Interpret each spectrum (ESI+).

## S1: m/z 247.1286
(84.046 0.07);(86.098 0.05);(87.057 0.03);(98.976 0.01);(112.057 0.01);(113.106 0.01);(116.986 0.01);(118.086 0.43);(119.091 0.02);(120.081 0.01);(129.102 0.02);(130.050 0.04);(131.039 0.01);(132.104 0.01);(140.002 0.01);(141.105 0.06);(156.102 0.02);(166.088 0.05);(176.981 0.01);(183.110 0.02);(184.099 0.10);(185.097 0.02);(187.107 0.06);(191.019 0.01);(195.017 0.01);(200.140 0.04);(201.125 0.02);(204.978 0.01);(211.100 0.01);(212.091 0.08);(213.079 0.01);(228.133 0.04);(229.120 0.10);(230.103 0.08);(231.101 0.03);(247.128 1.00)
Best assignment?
Ion C10H19N2O5+, likely [M+H]+ of C10H18N2O5; structure open. A better scan would help confirm this. Estimated probability 0.75. Retention time: 77 s.
Annotated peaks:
  118.086 C5H12NO2+
  129.102 C6H13N2O+
  130.050 C5H8NO3+
  156.102 C8H14NO2+
  187.107 C8H15N2O3+
  212.091 C10H14NO4+
  229.120 C10H17N2O4+
  230.103 C10H16NO5+
  247.128 C10H19N2O5+ (precursor)
Structure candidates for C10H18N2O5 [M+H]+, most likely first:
  gamma-glutamylvaline, CC(C)C(NC(=O)CCC(N)C(=O)O)C(=O)O: 19%
  Asp-Ile, CCC(C)C(NC(=O)C(N)CC(=O)O)C(=O)O: 9%
  2-amino-5-[[(1S)-1-carboxybutyl]amino]-5-oxopentanoic acid, CCCC(NC(=O)CCC(N)C(=O)O)C(=O)O: 5%
  none of these: 67%

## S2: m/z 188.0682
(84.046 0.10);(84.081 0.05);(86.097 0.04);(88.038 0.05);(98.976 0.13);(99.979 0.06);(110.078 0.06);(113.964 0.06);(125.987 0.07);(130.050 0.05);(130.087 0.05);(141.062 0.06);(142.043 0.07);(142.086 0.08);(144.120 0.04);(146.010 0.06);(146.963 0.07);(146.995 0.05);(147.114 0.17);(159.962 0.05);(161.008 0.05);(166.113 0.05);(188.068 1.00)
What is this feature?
Fragments with one fitting formula: 130.050 C5H8NO3+, 84.081 C5H10N+. No confident formula. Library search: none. Retention time: 75 s.

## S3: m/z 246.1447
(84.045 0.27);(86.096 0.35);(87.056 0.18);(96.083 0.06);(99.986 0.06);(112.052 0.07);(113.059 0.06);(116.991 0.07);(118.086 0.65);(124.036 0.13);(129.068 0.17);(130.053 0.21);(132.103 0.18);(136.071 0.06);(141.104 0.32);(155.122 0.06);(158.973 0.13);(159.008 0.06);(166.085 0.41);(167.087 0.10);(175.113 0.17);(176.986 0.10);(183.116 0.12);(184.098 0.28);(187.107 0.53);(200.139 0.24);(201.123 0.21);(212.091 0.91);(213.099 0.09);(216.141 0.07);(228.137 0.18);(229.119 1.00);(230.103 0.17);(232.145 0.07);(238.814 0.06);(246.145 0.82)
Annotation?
Ion C10H20N3O4+, likely [M+H]+ of C10H19N3O4; structure open. Class: Carboxylic acids and derivatives. A better scan would help confirm this. Estimated probability 0.93. Retention time: 71 s.
Annotated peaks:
  84.045 C4H6NO+
  86.096 C5H12N+
  87.056 C3H7N2O+
  118.086 C5H12NO2+
  130.053 C8H6N2+•
  187.107 C8H15N2O3+
  200.139 C9H18N3O2+
  201.123 C9H17N2O3+
  229.119 C10H17N2O4+
  246.145 C10H20N3O4+ (precursor)
Structure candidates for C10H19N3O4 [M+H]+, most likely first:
  Asparaginyl-Isoleucine, CCC(C)C(NC(=O)C(N)CC(N)=O)C(=O)O: 17%
  Asn-Leu, CC(C)CC(NC(=O)C(N)CC(N)=O)C(=O)O: 6%
  none of these: 77%

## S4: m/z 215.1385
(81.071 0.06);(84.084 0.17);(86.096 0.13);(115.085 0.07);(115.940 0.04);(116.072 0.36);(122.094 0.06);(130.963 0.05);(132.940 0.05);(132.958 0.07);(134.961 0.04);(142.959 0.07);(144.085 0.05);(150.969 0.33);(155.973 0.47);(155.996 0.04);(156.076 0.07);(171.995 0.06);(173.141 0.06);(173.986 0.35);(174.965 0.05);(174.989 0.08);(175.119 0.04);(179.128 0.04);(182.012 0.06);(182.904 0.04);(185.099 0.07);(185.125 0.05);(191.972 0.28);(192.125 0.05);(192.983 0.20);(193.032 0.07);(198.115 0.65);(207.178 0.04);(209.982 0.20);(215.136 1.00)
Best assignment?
Mass differences fit C5H7NO3 to 86.096. Fragments with one fitting formula: 86.096 C5H12N+, 81.071 C6H9+. No confident formula. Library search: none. Retention time: 81 s.

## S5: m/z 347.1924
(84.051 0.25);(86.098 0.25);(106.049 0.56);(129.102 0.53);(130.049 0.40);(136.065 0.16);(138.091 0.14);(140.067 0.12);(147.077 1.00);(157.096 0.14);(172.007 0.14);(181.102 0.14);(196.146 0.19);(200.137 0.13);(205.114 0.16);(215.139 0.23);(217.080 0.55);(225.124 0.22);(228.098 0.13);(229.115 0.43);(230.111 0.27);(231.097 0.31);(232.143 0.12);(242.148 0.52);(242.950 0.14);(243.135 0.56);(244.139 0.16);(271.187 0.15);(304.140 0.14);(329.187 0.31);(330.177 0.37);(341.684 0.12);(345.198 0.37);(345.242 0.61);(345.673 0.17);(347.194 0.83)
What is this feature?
Best ion formula, uncertain: C14H27N4O6+. A better scan would help confirm this. Retention time: 65 s.

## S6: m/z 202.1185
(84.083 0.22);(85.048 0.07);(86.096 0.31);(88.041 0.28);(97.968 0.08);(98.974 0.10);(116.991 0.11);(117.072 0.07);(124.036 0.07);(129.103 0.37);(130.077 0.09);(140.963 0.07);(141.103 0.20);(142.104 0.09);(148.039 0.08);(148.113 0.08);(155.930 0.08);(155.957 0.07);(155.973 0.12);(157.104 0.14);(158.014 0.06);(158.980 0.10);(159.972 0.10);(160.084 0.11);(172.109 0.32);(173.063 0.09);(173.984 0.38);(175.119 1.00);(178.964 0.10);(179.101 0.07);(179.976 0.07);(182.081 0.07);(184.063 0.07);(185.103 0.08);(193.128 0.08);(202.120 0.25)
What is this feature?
Mass differences fit CH2O to 172.109. Fragments with one fitting formula: 141.103 C7H13N2O+, 129.103 C6H13N2O+, 86.096 C5H12N+. No confident formula. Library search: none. Retention time: 68 s.

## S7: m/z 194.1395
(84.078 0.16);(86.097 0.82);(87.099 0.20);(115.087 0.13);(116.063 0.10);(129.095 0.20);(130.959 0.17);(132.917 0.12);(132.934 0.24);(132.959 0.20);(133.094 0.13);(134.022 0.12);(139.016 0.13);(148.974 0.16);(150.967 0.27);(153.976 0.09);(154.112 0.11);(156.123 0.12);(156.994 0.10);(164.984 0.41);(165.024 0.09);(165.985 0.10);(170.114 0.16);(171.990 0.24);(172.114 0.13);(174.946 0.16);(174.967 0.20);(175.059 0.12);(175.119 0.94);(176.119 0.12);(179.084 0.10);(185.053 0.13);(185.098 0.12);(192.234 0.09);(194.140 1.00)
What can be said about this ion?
Fragments with one fitting formula: 115.087 C5H11N2O+, 86.097 C5H12N+. No confident formula. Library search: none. Retention time: 80 s.

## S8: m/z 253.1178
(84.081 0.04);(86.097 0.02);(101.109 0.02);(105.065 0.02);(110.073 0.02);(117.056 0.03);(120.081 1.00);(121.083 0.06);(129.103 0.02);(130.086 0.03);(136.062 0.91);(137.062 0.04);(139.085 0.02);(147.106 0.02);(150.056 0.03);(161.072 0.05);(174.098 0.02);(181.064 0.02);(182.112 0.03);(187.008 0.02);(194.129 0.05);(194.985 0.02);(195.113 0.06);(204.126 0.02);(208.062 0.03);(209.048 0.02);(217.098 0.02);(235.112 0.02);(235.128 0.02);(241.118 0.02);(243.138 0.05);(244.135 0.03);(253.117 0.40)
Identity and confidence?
Ion C12H17N2O4+, likely [M+H]+ of C12H16N2O4; structure open. A better scan would help confirm this. Estimated probability 0.72. Retention time: 67 s.
Annotated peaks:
  120.081 C8H10N+
  161.072 C9H9N2O+
  195.113 C10H15N2O2+
  253.117 C12H17N2O4+ (precursor)

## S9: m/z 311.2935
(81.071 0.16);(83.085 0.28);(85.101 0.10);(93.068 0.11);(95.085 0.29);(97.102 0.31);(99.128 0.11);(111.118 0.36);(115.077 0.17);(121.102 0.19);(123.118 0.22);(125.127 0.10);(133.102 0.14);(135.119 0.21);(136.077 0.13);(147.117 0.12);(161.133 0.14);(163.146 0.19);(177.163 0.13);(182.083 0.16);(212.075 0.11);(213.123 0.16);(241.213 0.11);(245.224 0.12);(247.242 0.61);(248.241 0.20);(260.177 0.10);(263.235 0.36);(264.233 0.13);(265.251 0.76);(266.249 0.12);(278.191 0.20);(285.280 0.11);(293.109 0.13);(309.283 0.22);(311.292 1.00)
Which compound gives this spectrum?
Mass differences fit C2H6O to 265.251. Fragments with one fitting formula: 123.118 C9H15+, 111.118 C8H15+, 97.102 C7H13+, 95.085 C7H11+, 85.101 C6H13+, 83.085 C6H11+. No confident formula. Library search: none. Retention time: 78 s.

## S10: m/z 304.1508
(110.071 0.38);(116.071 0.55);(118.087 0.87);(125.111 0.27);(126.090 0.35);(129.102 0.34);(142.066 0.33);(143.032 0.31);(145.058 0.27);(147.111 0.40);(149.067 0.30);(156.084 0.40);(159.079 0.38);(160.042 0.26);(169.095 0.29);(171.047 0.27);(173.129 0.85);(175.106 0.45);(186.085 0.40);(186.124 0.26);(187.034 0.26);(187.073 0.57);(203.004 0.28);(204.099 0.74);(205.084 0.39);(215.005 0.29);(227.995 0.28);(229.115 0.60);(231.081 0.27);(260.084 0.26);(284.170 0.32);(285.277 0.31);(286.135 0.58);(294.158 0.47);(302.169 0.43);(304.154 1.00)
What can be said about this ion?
Best ion formula, uncertain: C12H22N3O6+. A better scan would help confirm this. Retention time: 63 s.

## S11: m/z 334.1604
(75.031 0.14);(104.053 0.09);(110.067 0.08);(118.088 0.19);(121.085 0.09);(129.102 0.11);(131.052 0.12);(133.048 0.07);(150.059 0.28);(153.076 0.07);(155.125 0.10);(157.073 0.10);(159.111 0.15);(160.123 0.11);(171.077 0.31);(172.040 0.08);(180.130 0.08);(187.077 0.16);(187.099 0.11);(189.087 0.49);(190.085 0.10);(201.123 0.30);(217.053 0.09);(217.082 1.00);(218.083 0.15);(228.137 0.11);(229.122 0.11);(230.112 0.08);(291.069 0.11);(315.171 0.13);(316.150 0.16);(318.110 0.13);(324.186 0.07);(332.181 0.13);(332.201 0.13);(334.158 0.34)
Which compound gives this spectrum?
Ion C13H24N3O7+, likely [M+H]+ of C13H23N3O7; structure open. Estimated probability 0.80. Retention time: 68 s.
Annotated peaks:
  129.102 C6H13N2O+
  153.076 C5H13O5+
  171.077 C7H11N2O3+
  172.040 C10H6NO2+
  187.099 C12H13NO+•
  189.087 C7H13N2O4+
  201.123 C9H17N2O3+
  217.082 C8H13N2O5+
  316.150 C13H22N3O6+
  334.158 C13H24N3O7+ (precursor)
Structure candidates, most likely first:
  Ser-Glu-Val, CC(C)C(NC(=O)C(CCC(=O)O)NC(=O)C(N)CO)C(=O)O as [M+H]+: 21%
  CC(O)C(NC(=O)OC(C)(C)C)C(=O)ON1C(=O)CCC1=O as [M+NH4]+: 7%
  Thr-Asp-Val, CC(C)C(NC(=O)C(CC(=O)O)NC(=O)C(N)C(C)O)C(=O)O as [M+H]+: 4%
  none of these: 68%

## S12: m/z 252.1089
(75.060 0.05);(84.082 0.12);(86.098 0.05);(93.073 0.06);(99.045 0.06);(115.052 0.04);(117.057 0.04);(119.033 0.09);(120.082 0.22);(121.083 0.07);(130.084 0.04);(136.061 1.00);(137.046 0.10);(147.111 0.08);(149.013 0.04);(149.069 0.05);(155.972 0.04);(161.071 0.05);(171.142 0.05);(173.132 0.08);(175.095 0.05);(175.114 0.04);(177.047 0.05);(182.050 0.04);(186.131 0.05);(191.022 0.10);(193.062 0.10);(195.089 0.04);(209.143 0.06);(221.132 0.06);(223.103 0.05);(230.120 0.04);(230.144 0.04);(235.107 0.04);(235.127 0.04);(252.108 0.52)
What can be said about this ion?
Ion C10H14N5O3+, likely [M+H]+ of C10H13N5O3; structure open. Class: Imidazopyrimidines. Estimated probability 0.83. Retention time: 70 s.
Annotated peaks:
  136.061 C5H6N5+
  137.046 C5H5N4O+
  161.071 C9H9N2O+
  193.062 C9H9N2O3+
  252.108 C10H14N5O3+ (precursor)
Structure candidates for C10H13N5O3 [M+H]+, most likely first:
  cordycepin, Nc1ncnc2c1ncn2C1OC(CO)CC1O: 10%
  Deoxyadenosine, Nc1ncnc2c1ncn2C1CC(O)C(CO)O1: 7%
  5'-deoxyadenosine, CC1OC(n2cnc3c(N)ncnc32)C(O)C1O: 6%
  Oxetanocin A, Nc1ncnc2c1ncn2C1OC(CO)C1CO: 5%
  none of these: 72%

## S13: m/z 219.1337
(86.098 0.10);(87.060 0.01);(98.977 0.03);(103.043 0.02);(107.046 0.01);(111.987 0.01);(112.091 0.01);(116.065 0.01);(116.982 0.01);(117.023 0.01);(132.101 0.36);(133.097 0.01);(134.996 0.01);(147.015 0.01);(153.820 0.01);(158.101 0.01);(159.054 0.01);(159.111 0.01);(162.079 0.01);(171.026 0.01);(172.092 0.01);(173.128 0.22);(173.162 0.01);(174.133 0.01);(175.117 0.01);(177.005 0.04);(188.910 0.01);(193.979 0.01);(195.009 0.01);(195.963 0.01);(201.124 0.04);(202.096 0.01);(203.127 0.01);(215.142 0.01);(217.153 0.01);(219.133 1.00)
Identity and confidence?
Ion C9H19N2O4+, likely [M+H]+ of C9H18N2O4; structure open. Class: Carboxylic acids and derivatives. A better scan would help confirm this. Estimated probability 0.93. Retention time: 77 s.
Annotated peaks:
  132.101 C6H14NO2+
  173.128 C8H17N2O2+
  201.124 C9H17N2O3+
  219.133 C9H19N2O4+ (precursor)
Structure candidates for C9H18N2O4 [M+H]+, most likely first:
  Serylleucine, CC(C)CC(NC(=O)C(N)CO)C(=O)O: 31%
  Ser-Ile, CCC(C)C(NC(=O)C(N)CO)C(=O)O: 8%
  none of these: 61%

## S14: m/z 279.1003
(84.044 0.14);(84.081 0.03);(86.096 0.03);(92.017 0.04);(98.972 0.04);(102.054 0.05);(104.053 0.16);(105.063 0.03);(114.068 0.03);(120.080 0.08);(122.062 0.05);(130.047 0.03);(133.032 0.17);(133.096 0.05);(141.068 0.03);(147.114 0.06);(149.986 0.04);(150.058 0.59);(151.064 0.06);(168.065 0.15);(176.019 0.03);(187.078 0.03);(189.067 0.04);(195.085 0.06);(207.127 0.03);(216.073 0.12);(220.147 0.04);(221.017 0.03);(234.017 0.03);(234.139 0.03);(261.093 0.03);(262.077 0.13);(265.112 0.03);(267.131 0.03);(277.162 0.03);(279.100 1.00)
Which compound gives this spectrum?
Likely gamma-Glutamylmethionine, CSCCC(NC(=O)CCC(N)C(=O)O)C(=O)O (C10H18N2O5S, [M+H]+). Class: Carboxylic acids and derivatives. Estimated probability 0.75. Retention time: 74 s.
Annotated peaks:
  84.044 C4H6NO+
  84.081 C5H10N+
  86.096 C5H12N+
  92.017 C2H6NOS+
  104.053 C4H10NS+
  133.032 C5H9O2S+
  133.096 C5H13N2O2+
  149.986 C3H4NO4S+
  150.058 C5H12NO2S+
  168.065 C8H10NO3+
  187.078 C9H15O2S+
  279.100 C10H19N2O5S+ (precursor)
Structure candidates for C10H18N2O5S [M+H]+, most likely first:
  gamma-Glutamylmethionine, CSCCC(NC(=O)CCC(N)C(=O)O)C(=O)O: 75%
  Glu-Met, CSCCC(NC(=O)C(N)CCC(=O)O)C(=O)O: 5%
  none of these: 20%

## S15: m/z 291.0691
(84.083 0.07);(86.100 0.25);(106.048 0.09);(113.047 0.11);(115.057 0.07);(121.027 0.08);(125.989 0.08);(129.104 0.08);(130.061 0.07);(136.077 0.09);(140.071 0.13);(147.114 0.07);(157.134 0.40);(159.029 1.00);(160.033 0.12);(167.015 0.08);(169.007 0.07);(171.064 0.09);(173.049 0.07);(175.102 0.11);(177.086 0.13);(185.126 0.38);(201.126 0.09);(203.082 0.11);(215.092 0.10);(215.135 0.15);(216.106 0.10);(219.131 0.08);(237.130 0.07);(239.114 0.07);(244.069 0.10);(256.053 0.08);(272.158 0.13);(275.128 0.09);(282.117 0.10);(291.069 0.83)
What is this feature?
Composition C10H12N4NaO5+; not identified further. This ion alone may not settle the call. Retention time: 63 s.

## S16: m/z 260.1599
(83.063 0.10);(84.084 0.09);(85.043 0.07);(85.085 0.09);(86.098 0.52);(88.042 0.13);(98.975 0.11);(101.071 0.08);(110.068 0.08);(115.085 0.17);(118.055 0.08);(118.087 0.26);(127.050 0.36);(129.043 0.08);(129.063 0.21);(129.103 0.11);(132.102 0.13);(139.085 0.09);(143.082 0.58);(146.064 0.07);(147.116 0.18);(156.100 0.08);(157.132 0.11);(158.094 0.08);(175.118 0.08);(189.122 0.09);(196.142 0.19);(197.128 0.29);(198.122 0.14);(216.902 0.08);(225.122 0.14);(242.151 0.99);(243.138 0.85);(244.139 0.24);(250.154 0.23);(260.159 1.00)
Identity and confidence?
Composition C11H22N3O4+; not identified further. A better scan would help confirm this. Retention time: 76 s.

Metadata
Organism or sample type: Mus musculus
Instrument: maXis
Study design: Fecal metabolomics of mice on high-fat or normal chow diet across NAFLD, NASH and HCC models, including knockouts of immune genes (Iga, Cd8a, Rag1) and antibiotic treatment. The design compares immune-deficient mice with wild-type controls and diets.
Sample metadata: antibiotics: none; extract: ethanol-water (9:1); treatment: high-fat diet; time: 11 months; strain: C57Bl/6; health: NASH, obesity, HCC; method: reverse phase C18, ESI positive, maXis Impact HD; material: feces; genotype: wild type
Study: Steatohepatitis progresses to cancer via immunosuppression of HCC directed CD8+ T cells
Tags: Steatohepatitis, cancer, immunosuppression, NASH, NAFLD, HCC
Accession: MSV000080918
